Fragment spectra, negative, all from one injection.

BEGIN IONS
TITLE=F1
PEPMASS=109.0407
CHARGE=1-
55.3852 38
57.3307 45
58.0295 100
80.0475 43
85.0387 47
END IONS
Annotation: Tentative composition C5H5N2O-. Much of the strong signal is not assigned to this ion. Eluted at 567 s. Collision energy 37.

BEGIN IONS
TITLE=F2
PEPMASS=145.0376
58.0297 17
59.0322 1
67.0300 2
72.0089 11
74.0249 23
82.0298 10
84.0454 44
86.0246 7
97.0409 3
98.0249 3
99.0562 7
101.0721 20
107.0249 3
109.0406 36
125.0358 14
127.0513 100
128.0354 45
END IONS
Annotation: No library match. No formula scored well. The spectrum may be mixed. Eluted at 565 s. Collision energy 37.

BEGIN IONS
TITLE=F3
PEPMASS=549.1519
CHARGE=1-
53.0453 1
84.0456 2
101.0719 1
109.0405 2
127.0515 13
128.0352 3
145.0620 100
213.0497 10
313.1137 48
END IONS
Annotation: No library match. Candidate ion formulas, none certain: C28H25N2O10- (score 0.54, explains 96%). Top candidate: [M-H]- of C28H26N2O10. Under C28H25N2O10-: assigned ions: 145.0620 C5H9N2O3-, 127.0515 C5H7N2O2-. Eluted at 564 s. Collision energy 37.

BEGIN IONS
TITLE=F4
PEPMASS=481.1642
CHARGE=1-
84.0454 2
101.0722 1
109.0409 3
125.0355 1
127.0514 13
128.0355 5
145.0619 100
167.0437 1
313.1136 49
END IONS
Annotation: Likely magnesium adduct ion: MgC15H29N4O12-. Eluted at 561 s. Collision energy 37.

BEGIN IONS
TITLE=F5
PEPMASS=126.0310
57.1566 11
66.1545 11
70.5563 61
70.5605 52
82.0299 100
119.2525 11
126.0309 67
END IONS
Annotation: Composition C4H4N3O2-; not identified further. Another ion of the same compound would help confirm this. The spectrum may be mixed. Eluted at 564 s. Collision energy 37.

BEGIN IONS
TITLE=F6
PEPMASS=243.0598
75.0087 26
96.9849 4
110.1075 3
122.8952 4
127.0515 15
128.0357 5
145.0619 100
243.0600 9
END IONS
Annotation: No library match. No formula scored well. Eluted at 571 s. Collision energy 37.

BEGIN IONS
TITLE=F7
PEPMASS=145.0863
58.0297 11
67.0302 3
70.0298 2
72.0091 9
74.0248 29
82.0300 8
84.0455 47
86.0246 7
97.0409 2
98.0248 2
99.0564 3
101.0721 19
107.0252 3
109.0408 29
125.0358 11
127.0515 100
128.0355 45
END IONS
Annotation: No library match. No formula scored well. The spectrum may be mixed. Eluted at 563 s. Collision energy 37.

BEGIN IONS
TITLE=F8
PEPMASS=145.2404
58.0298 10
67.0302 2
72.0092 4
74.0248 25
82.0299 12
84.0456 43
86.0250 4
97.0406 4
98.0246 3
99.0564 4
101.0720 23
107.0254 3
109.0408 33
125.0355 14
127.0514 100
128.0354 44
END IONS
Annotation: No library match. No formula scored well. The spectrum may be mixed. Eluted at 562 s. Collision energy 37.

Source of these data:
Sample origin: Mus musculus
Instrument: Thermo Q Exactive Plus Orbitrap
Study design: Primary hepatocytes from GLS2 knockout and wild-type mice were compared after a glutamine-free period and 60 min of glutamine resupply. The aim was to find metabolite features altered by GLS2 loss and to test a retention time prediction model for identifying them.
Time: 60 min after glutamine
Treatment: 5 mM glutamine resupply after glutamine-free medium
Material: primary hepatocytes
Genotype: GLS2 knockout
Sample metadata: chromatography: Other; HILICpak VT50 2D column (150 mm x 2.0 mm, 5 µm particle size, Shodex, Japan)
Project: GLS2KO vs WT mouse hepatocytes
